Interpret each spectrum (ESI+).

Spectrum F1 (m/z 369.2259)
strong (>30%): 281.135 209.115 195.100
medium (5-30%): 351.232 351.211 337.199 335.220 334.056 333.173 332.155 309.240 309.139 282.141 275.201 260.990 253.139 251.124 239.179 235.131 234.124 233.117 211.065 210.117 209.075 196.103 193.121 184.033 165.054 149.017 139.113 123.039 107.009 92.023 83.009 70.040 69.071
Precursor loses CH4O to 337.199. Fragments with one fitting formula: 139.113 C9H15O+. No confident formula. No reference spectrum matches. Eluted at 369 s.

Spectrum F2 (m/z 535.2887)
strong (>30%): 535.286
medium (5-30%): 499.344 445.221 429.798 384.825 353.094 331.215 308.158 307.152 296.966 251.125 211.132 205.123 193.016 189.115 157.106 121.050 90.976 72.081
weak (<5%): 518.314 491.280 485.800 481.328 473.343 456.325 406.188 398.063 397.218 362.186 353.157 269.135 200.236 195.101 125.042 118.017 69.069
Fragments with one fitting formula: 72.081 C4H10N+, 69.069 C5H9+. No confident formula. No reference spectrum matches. Eluted at 370 s.

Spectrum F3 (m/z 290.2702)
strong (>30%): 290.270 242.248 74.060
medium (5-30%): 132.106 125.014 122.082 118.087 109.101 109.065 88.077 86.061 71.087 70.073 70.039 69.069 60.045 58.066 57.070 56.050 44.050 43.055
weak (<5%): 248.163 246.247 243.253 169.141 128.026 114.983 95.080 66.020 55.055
Ion formula probably C16H36NO3+. Eluted at 375 s.
Peak assignments: 43.055 = C3H7+ | 44.050 = C2H6N+ | 56.050 = C3H6N+ | 57.070 = C4H9+ | 58.066 = C3H8N+ | 60.045 = C2H6NO+ | 69.069 = C5H9+ | 74.060 = C3H8NO+ | 86.061 = C4H8NO+ | 88.077 = C4H10NO+ | 109.065 = C7H9O+ | 109.101 = C8H13+ | 118.087 = C5H12NO2+ | 122.082 = C4H12NO3+ | 242.248 = C15H32NO+ | 290.270 = C16H36NO3+ (precursor)

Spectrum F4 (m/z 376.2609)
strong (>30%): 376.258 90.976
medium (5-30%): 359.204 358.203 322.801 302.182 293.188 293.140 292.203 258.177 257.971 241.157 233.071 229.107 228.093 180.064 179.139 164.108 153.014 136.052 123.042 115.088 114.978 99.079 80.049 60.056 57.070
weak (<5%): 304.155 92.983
Fragments with one fitting formula: 164.108 C10H14NO+, 115.088 C5H11N2O+, 57.070 C4H9+. No confident formula. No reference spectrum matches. Eluted at 378 s.

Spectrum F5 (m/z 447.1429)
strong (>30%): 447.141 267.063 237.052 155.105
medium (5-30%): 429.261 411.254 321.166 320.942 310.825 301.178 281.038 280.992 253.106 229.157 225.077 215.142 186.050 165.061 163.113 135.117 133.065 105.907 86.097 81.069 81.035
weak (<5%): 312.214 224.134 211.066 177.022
Ion formula probably C24H24NaO7+. Eluted at 382 s.
Peak assignments: 133.065 = C9H9O+ | 135.117 = C10H15+ | 163.113 = C11H15O+ | 225.077 = C11H13O5+ | 237.052 = C13H10NaO3+ | 267.063 = C14H12NaO4+ | 447.141 = C24H24NaO7+ (precursor)

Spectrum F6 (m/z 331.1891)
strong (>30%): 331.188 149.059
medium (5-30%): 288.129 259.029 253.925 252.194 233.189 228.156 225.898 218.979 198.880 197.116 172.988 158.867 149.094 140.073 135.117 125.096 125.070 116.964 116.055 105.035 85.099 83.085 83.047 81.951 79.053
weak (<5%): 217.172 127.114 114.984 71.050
Ion formula probably C18H28NaO4+. Eluted at 388 s.
Peak assignments: 71.050 = C4H7O+ | 79.053 = C6H7+ | 83.047 = C3H8NaO+ | 83.085 = C6H11+ | 125.096 = C8H13O+ | 135.117 = C10H15+ | 149.059 = C9H9O2+ | 149.094 = C8H14NaO+ | 197.116 = C9H18NaO3+ | 233.189 = C14H26NaO+ | 331.188 = C18H28NaO4+ (precursor)
Chance of each structure for C18H28O4 [M+Na]+: 11% 5-O-Methylembelin, CCCCCCCCCCCC1=C(O)C(=O)C=C(OC)C1=O | 6% 2-(2-heptoxyethoxy)ethyl benzoate, CCCCCCCOCCOCCOC(=O)c1ccccc1 | 83% other

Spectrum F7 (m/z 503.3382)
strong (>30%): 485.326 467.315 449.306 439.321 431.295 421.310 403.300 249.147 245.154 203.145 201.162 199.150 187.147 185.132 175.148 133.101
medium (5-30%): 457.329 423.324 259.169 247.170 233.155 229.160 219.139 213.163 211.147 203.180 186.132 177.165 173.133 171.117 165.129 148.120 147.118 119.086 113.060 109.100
Precursor loses H2O to 485.326, 2 H2O to 467.315, 3 H2O to 449.306, CH2O2 + H2O to 439.321. Fragments with one fitting formula: 173.133 C13H17+, 171.117 C13H15+, 147.118 C11H15+, 133.101 C10H13+, 119.086 C9H11+. No confident formula. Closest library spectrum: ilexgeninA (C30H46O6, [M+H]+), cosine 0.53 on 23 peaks; too weak to name it. Eluted at 392 s.

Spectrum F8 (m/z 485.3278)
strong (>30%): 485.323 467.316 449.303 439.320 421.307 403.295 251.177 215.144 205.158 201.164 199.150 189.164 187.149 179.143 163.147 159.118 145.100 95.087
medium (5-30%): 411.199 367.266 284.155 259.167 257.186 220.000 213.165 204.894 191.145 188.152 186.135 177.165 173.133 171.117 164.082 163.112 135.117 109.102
Precursor loses H2O to 467.316, CH2O2 to 439.320. Fragments with one fitting formula: 173.133 C13H17+, 171.117 C13H15+, 159.118 C12H15+, 135.117 C10H15+, 109.102 C8H13+, 95.087 C7H11+. No confident formula. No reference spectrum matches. Eluted at 393 s.

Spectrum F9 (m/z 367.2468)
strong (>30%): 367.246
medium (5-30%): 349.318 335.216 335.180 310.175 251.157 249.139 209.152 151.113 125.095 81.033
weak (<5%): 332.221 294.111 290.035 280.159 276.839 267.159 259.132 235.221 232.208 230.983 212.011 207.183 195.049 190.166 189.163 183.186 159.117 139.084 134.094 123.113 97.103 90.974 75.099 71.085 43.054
Fragments with one fitting formula: 159.117 C12H15+, 151.113 C10H15O+, 71.085 C5H11+, 43.054 C3H7+. No confident formula. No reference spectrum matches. Eluted at 398 s.

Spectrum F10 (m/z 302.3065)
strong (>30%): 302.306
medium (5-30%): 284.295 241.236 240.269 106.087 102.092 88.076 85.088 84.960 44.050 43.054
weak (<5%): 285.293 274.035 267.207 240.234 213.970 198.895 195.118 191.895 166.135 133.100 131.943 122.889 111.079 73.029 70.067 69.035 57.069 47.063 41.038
Composition C18H40NO2+; not identified further. Eluted at 400 s.
Peak assignments: 41.038 = C3H5+ | 43.054 = C3H7+ | 44.050 = C2H6N+ | 57.069 = C4H9+ | 73.029 = C3H5O2+ | 88.076 = C4H10NO+ | 102.092 = C5H12NO+ | 106.087 = C4H12NO2+ | 240.234 = C15H30NO+ | 240.269 = C16H34N+ | 284.295 = C18H38NO+ | 302.306 = C18H40NO2+ (precursor)
Chance of each structure: 30% stearic acid, CCCCCCCCCCCCCCCCCC(=O)O as [M+NH4]+ | 9% 2,2'-(Tetradecylimino)diethanol, CCCCCCCCCCCCCCN(CCO)CCO as [M+H]+ | 61% other

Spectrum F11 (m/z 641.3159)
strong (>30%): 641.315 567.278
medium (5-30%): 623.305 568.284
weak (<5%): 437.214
Ion formula probably C40H41N4O4+. Eluted at 402 s.
Peak assignments: 567.278 = C37H35N4O2+ | 623.305 = C40H39N4O3+ | 641.315 = C40H41N4O4+ (precursor)
Chance of each structure for C40H40N4O4 [M+H]+: 7% COC(=O)CCC1=C(C)c2cc3[nH]c(cc4nc(cc5[nH]c(cc1n2)c(CCC(=O)OC)c5C)C=C4C)c(C=Cc1ccccc1)c3C | 7% COC(=O)CCC1=C(C)c2cc3[nH]c(cc3C)cc3[nH]c(cc4nc(cc1n2)C(CCC(=O)OC)=C4C)c(C=Cc1ccccc1)c3C | 86% other

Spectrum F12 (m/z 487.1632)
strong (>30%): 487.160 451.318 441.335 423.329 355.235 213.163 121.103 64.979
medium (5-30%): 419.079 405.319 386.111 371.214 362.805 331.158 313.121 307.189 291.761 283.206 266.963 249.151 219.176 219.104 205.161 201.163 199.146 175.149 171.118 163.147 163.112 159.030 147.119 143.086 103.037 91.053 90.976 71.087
Fragments with one fitting formula: 171.118 C13H15+, 143.086 C11H11+, 71.087 C5H11+. No confident formula. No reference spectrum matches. Eluted at 406 s.

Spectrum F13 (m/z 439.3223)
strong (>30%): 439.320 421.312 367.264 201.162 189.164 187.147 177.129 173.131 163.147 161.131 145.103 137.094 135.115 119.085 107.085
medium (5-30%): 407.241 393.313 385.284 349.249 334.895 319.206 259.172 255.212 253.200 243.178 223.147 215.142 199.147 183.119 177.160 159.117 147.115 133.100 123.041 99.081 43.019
Ion formula probably C29H43O3+. Possibly formed in the source. Eluted at 414 s.

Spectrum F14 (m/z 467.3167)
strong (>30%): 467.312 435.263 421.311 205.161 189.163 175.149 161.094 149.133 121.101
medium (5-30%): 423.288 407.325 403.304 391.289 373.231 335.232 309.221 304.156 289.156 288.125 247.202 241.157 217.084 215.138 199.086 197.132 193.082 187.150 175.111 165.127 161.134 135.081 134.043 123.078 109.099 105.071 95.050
Precursor loses CH2O2 to 421.311. Fragments with one fitting formula: 149.133 C11H17+, 121.101 C9H13+, 105.071 C8H9+, 95.050 C6H7O+. No confident formula. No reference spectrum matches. Eluted at 415 s.

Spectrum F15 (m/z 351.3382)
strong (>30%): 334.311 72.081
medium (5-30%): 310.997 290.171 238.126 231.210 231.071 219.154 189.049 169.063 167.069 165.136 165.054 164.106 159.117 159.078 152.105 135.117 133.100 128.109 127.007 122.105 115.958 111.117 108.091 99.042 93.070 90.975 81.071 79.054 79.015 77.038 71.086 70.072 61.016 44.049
Likely formula C22H42N2O ([M+H]+, ion C22H43N2O+). Eluted at 422 s.

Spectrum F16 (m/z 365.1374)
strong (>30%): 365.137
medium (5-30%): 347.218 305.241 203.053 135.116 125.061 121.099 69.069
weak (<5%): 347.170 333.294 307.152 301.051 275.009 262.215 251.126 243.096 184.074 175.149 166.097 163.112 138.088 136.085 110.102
Fragments with one fitting formula: 166.097 C8H12N3O+, 135.116 C10H15+. No confident formula. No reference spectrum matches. Eluted at 424 s.

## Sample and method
Preparation in this study: Apple peel and flesh extracted together with methanol; reverse-phase C18 LC, Agilent 6545 Q-TOF, positive ESI, iterative data-dependent MS/MS at 20 and 40 eV collision energy.
Run type: pooled QC
Method: positive ESI, C18, iterative data-dependent MS/MS, collision energy 20 eV
Data set: Apple Fruit Methanolic Extraction of Metabolites - Data Dependent LC-MSMS
